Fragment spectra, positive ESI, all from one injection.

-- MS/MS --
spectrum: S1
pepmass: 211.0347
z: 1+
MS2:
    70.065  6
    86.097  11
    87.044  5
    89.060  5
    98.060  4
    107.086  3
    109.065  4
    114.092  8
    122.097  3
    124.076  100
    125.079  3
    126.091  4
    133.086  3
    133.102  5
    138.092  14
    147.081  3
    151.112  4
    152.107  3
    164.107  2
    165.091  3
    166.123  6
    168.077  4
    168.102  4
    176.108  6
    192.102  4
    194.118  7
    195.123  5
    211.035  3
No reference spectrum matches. No confident formula. tR 157 s.

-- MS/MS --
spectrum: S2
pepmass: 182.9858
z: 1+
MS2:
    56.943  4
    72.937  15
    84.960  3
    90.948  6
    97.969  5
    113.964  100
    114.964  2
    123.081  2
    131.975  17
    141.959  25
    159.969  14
Likely inorganic or metal-containing ion. tR 169 s.

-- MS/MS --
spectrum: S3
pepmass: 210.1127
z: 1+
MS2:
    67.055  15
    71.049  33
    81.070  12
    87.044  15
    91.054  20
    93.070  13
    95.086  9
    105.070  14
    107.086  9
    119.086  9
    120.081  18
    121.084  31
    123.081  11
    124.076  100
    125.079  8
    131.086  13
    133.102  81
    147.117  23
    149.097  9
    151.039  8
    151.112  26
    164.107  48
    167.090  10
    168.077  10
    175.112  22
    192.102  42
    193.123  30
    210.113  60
The ion is C11H16NO3+. This scan alone may not settle the call. tR 162 s.

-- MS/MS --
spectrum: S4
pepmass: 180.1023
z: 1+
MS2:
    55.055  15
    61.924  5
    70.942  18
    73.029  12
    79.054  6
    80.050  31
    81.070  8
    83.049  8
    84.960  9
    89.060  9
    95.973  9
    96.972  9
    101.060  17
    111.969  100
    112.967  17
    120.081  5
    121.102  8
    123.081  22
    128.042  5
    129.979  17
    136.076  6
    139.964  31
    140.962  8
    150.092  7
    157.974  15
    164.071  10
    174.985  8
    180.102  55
Tentative composition C10H14NO2+. This scan alone may not settle the call. Some main peaks are unassigned, so the spectrum may be mixed. tR 160 s.

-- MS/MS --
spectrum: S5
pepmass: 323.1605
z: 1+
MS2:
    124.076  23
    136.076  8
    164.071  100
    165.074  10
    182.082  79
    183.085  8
Tentative composition C16H23N2O5+. tR 164 s.

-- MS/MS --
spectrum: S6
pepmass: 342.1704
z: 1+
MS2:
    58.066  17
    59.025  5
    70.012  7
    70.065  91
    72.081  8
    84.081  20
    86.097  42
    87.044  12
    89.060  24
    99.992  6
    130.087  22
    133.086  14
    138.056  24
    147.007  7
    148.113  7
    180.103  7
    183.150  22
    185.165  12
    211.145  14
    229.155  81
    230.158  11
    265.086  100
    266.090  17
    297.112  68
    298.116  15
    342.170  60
Tentative composition C20H24NO4+. tR 160 s.

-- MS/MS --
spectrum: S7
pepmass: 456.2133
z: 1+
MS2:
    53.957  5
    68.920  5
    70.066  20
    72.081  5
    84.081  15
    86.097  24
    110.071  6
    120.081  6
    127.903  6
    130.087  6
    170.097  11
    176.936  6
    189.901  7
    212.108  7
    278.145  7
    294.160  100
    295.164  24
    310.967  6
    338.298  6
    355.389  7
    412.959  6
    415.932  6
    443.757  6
Tentative composition C24H30N3O6+. This ion alone may not settle the call. tR 168 s.

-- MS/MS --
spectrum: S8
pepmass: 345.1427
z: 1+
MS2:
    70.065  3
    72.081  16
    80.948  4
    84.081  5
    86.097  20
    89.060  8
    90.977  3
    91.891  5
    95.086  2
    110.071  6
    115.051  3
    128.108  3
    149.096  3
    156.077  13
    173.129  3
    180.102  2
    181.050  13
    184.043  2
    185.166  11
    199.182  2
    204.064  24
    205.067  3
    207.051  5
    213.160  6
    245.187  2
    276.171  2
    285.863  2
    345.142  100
Tentative composition C16H22N2NaO5+. tR 165 s.

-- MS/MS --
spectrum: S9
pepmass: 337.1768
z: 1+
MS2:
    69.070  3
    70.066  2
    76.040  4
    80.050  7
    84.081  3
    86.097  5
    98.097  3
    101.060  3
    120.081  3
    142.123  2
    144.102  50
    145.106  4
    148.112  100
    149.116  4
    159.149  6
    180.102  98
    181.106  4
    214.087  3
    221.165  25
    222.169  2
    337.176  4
Ion C17H25N2O5+, likely [M+H]+ of C17H24N2O5; structure open. This scan alone may not settle the call. tR 156 s.
Structure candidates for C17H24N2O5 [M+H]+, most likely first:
C[N+](C)(C)CC(CC(=O)[O-])OC(=O)CCC(=O)Nc1ccccc1 (in silico), p=16%
not listed, p=84%

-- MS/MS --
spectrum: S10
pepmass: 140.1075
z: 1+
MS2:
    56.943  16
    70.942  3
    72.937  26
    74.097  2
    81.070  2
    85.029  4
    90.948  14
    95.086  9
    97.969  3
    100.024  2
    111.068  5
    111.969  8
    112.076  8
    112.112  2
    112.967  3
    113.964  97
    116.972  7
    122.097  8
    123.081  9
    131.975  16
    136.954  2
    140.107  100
Tentative composition C8H14NO+. This ion alone may not settle the call. Some main peaks are unassigned, so the spectrum may be mixed. tR 170 s.

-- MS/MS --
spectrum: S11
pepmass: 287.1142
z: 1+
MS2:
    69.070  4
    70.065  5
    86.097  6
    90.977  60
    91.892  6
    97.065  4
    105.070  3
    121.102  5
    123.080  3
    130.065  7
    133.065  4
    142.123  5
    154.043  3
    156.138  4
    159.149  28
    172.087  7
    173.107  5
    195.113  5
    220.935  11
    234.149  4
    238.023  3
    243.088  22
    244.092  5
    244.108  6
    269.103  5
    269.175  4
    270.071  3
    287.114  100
Tentative composition C14H15N4O3+. tR 160 s.

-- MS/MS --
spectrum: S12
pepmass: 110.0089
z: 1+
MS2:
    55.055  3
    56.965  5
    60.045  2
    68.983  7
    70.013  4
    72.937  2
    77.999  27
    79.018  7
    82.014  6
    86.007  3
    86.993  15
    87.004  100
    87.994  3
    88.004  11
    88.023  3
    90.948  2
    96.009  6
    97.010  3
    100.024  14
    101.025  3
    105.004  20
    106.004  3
Probably not a sample metabolite as such: magnesium adduct ion, MgC3H4NO2+. tR 168 s.

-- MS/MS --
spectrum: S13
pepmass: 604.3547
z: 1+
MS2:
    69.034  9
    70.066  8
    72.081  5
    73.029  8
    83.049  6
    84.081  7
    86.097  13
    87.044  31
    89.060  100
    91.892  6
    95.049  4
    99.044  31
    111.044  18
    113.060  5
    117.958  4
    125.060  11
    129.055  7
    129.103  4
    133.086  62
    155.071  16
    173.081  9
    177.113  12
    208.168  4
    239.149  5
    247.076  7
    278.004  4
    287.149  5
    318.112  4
Ion C26H54NO14+, likely [M+NH4]+ of C26H50O14; structure open. tR 165 s.
Structure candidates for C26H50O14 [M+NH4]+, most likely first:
OCCOCCOCCOCCOCCOC1COC2C(OCCOCCOCCOCCOCCO)COC12 (in silico), p=11%
OCCOCCOCCOCCOCCOCCOC1COC2C(OCCOCCOCCOCCO)COC12 (in silico), p=4%
not listed, p=85%

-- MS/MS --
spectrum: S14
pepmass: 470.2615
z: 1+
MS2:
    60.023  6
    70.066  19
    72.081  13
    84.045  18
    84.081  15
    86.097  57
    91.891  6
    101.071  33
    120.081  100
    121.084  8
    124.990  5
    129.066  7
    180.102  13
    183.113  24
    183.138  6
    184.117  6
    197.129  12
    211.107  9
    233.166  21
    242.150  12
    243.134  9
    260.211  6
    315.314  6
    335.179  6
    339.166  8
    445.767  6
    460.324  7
Ion C21H36N5O7+, likely [M+H]+ of C21H35N5O7; structure open. Class: Polypeptides. This scan alone may not settle the call. tR 171 s.

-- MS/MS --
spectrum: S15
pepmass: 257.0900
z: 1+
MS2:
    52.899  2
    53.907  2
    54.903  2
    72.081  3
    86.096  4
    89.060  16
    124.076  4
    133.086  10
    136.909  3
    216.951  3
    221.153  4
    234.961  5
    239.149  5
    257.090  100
The ion is C12H14N2NaO3+. This ion alone may not settle the call. tR 169 s.

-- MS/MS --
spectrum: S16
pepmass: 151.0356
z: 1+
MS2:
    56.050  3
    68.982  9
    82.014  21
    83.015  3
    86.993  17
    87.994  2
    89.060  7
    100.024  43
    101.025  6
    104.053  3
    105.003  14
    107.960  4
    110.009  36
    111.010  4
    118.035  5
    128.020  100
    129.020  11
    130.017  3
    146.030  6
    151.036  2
Probably not a sample metabolite as such: magnesium adduct ion, MgC5H7N2O2+. tR 162 s.

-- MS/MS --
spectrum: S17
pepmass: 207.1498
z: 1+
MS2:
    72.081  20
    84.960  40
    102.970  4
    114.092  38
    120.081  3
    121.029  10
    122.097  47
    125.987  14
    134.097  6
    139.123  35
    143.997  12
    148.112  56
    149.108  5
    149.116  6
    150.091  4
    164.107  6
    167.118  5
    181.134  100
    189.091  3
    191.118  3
Tentative composition C12H19N2O+. tR 170 s.

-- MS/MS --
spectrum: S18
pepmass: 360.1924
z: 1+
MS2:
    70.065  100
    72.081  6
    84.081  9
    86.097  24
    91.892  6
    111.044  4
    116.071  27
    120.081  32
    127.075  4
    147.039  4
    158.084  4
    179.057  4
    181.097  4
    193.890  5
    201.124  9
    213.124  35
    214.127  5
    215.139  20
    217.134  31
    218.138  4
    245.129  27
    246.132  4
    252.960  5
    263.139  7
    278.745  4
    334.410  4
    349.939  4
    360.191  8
[M+H]+ of C19H25N3O4; probably Phe-Pro-Pro, NC(Cc1ccccc1)C(=O)N1CCCC1C(=O)N1CCCC1C(=O)O or a near isomer. tR 156 s.
Structure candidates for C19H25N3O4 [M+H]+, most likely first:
Phe-Pro-Pro, NC(Cc1ccccc1)C(=O)N1CCCC1C(=O)N1CCCC1C(=O)O, p=72%
not listed, p=28%

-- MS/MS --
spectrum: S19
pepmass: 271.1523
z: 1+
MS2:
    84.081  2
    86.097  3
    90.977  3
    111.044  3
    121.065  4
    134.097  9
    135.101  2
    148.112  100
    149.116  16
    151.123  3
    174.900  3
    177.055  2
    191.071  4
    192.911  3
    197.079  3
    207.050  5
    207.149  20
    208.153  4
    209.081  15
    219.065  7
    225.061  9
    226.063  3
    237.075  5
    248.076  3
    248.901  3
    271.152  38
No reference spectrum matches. No confident formula. Small ions: 148.112 C10H14N+, 134.097 C9H12N+. tR 162 s.

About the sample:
Sample origin: Homo sapiens
Mass spectrometer: Q Exactive
Preparation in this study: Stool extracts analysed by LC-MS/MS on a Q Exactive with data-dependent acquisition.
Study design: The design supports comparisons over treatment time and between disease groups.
Sample: clinical group: Crohn's disease; time: week 14; material: feces
Title: Untargeted Metabolomics Samples UCSD
